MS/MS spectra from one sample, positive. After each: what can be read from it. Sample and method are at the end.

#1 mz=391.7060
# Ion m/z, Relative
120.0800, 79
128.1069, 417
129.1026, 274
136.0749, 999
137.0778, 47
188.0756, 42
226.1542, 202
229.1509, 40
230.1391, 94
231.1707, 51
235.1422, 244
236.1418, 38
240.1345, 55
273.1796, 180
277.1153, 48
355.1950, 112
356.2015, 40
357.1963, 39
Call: Small ions: 128.1069 C7H14NO+, 120.0800 C8H10N+. No formula scored well. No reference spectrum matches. Elutes at 3.3 min.

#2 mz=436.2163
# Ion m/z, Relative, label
110.0698, 162, 
120.0803, 403, C8H10N+
129.1012, 110, C6H13N2O+
156.0770, 139, C6H10N3O2+
169.0959, 178, C8H13N2O2+
182.0813, 105, C9H12NO3+
186.0898, 158, 
209.0965, 148, 
213.0886, 106, C12H11N3O+•
215.1368, 221, 
227.1095, 999, 
228.1183, 140, C6H18N3O6+
231.1089, 393, C8H15N4O4+
249.1202, 333, 
250.1204, 118, 
270.1221, 108, C15H16N3O2+
405.2238, 144, 
434.2205, 164, 
Call: Tentative composition C20H30N5O6+. Elutes at 3.2 min.

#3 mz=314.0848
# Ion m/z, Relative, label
84.0794, 83, 
86.0953, 231, C5H12N+
93.0438, 69, 
93.0688, 74, C7H9+
108.0760, 86, 
110.0716, 198, 
120.0430, 410, C7H6NO+
120.0823, 209, 
121.0864, 142, 
122.0568, 73, 
142.0662, 141, 
148.0379, 999, C8H6NO2+
149.0437, 103, 
164.0715, 75, 
166.0471, 696, 
167.0535, 118, 
199.1232, 79, 
241.0716, 92, 
Call: Tentative composition C13H16NO8+. This scan alone may not settle the call. Elutes at 3.3 min.

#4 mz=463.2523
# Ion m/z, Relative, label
112.1121, 344, C7H14N+
155.1168, 178, C8H15N2O+
165.0538, 165, C9H9O3+
182.0803, 148, C9H12NO3+
189.0903, 397, C12H13O2+
202.1214, 746, C13H16NO+
203.1256, 155, 
231.1000, 841, C14H15O3+
232.1031, 187, 
248.1263, 999, 
249.1302, 174, 
265.1509, 213, 
275.1369, 324, C15H19N2O3+
293.1486, 245, C15H21N2O4+
321.1416, 155, 
347.1605, 265, C18H23N2O5+
420.2138, 387, 
446.2307, 154, 
Call: Likely formula C23H34N4O6 ([M+H]+, ion C23H35N4O6+). Elutes at 3.5 min.

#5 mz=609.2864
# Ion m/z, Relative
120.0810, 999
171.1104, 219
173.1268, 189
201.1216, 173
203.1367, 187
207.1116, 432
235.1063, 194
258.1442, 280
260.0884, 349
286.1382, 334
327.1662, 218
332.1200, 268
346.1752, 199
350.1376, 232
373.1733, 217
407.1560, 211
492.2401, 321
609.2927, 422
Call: Small ions: 120.0810 C8H10N+. Commonly read as 120.0810 (phenylalanine immonium), though other structures fit. No formula scored well. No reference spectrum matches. Elutes at 3.3 min.

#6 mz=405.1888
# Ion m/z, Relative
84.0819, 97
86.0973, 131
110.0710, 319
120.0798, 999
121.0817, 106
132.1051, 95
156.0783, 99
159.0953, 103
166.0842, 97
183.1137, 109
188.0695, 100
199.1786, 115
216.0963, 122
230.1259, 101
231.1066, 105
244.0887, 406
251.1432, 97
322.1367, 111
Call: Small ions: 120.0798 C8H10N+, 110.0710 C5H8N3+. Commonly read as 120.0798 (phenylalanine immonium), 110.0710 (histidine immonium), though other structures fit. No formula scored well. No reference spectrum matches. Elutes at 3.4 min.

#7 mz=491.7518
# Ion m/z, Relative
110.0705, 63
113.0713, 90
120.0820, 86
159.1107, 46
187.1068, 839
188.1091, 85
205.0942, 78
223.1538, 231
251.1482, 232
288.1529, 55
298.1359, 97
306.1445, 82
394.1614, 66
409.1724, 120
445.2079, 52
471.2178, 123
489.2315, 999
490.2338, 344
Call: Small ions: 113.0713 C5H9N2O+, 110.0705 C5H8N3+. No formula scored well. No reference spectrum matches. Elutes at 3.5 min.

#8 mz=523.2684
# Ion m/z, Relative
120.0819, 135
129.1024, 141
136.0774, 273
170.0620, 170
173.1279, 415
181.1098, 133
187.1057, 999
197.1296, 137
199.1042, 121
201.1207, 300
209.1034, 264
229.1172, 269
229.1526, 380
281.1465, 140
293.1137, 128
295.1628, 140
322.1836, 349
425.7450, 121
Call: Small ions: 173.1279 C8H17N2O2+, 129.1024 C6H13N2O+. No formula scored well. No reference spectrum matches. Elutes at 3.5 min.

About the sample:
The study covers: Homo sapiens, Bacteria
MS platform: Orbitrap Fusion
Study design: Fecal samples from patients with ulcerative colitis of varying endoscopic severity were profiled by metabolomics and TMT metaproteomics. The design compares severity groups (UC 1 to 5) based on clinical endoscopic scores.
Preparation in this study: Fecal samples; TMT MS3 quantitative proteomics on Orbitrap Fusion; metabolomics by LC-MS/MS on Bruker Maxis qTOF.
Dataset: UC Severity Multiomics MSV000082094
